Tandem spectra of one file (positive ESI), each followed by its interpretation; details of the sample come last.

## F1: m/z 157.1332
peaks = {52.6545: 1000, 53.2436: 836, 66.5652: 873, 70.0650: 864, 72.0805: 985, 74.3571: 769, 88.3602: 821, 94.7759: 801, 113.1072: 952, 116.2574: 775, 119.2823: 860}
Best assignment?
Likely formula C8H16N2O ([M+H]+, ion C8H17N2O+). Some main peaks are unassigned, so the spectrum may be mixed. Elutes at 771 s. Collision energy 50.

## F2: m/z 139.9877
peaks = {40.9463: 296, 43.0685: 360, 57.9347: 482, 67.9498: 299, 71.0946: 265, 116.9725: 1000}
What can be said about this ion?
Reads as inorganic or metal-containing ion. Elutes at 770 s. Collision energy 50.

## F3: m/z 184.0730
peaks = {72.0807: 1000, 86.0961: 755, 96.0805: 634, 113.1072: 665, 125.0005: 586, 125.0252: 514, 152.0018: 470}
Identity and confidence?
Likely Phosphocholine, C[N+](C)(C)CCOP(=O)([O-])O (C5H15NO4P, [M]+). Likely class: Organonitrogen compounds. A better scan would help confirm this. The spectrum may be mixed. Elutes at 771 s. Collision energy 50.
Assigned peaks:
  72.0807: C4H10N+ (CH5O4P lost)
  86.0961: C5H12N+ (H3PO4 lost)
  125.0005: C2H6O4P+ (C3H9N lost)
Chance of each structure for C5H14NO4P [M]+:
  0.90 Phosphocholine, C[N+](C)(C)CCOP(=O)([O-])O
  0.10 not listed

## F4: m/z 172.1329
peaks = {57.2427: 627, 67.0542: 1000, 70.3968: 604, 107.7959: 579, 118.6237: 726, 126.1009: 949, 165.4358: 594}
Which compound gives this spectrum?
The ion is C9H18NO2+. A better scan would help confirm this. Some main peaks are unassigned, so the spectrum may be mixed. Elutes at 771 s. Collision energy 50.

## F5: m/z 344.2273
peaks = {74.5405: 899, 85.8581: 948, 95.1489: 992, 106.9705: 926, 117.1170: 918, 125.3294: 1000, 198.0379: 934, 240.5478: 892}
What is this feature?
Ion formula probably C14H34NO8+. A better scan would help confirm this. Some main peaks are unassigned, so the spectrum may be mixed. Elutes at 770 s. Collision energy 50.

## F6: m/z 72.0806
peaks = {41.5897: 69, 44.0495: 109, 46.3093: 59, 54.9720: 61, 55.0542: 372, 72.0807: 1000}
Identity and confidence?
Likely formula C4H9N ([M+H]+, ion C4H10N+). Elutes at 771 s. Collision energy 50.
Assigned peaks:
  44.0495: C2H6N+ (C2H4 lost)
  55.0542: C4H7+ (NH3 lost)
  72.0807: C4H10N+ (precursor)
Chance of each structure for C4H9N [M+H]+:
  0.18 Pyrrolidine, C1CCNC1
  0.82 not listed

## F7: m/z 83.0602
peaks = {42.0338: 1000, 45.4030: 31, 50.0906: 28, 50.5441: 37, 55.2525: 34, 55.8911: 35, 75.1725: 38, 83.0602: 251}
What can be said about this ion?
The ion is C4H7N2+. A better scan would help confirm this. Elutes at 771 s. Collision energy 50.
Assigned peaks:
  42.0338: C2H4N+ (C2H3N lost)
  83.0602: C4H7N2+ (precursor)

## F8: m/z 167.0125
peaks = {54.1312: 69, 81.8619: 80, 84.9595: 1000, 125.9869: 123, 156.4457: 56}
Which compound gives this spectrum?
Reads as inorganic or metal-containing ion. A better scan would help confirm this. Elutes at 770 s. Collision energy 50.

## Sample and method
Organism: Homo sapiens (uninfected)
Instrument: Thermo Orbitrap Exploris 240
Treatment: vehicle (DMSO)
Time: 8 h
Material: red blood cells
Health: uninfected
Sample: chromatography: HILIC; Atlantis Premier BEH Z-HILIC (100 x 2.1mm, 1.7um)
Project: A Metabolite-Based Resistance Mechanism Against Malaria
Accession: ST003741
